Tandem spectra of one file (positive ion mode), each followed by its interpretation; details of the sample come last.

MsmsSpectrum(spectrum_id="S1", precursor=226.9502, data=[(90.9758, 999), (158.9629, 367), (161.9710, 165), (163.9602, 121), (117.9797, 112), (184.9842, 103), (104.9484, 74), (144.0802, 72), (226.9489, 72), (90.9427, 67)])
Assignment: Likely inorganic or metal-containing ion. Retention time: 868 s.

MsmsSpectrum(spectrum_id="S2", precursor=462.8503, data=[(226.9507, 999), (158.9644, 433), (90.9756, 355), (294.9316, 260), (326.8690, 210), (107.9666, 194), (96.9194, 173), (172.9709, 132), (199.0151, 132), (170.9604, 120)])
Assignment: Likely inorganic or metal-containing ion. A better scan would help confirm this. Retention time: 870 s.

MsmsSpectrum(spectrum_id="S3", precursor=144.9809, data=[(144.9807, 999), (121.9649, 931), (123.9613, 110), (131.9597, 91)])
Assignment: Likely inorganic or metal-containing ion. Retention time: 870 s.

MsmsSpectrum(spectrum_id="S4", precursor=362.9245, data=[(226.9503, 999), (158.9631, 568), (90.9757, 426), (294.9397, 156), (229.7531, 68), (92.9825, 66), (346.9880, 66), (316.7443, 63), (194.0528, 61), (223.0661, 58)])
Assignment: Likely inorganic or metal-containing ion. Retention time: 872 s.

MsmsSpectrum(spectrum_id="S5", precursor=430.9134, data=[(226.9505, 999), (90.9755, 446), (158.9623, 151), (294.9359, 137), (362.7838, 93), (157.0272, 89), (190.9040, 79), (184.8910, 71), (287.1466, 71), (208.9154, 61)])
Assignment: Likely inorganic or metal-containing ion. Retention time: 873 s.

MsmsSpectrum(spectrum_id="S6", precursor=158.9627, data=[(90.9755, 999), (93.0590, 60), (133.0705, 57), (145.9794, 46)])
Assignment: Likely inorganic or metal-containing ion. Retention time: 875 s.

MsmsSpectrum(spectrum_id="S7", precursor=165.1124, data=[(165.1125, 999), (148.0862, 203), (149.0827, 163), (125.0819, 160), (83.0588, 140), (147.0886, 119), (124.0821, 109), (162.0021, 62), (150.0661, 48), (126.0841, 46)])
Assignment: Composition C8H13N4+; not identified further. A better scan would help confirm this. Retention time: 876 s.

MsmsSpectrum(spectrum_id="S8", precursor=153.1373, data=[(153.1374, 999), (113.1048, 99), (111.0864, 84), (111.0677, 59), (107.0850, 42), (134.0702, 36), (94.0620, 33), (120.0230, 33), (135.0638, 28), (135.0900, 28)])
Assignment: Best ion formula, uncertain: C9H17N2+. A better scan would help confirm this. Retention time: 877 s.

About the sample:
Sample origin: Citrus sinensis
MS platform: maXis 4G
Preparation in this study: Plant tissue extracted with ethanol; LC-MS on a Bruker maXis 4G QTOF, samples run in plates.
Material: Roots
Genotype: rootstock: Swingle
Hlb disease rating: 3
Strain: Valencia
Title: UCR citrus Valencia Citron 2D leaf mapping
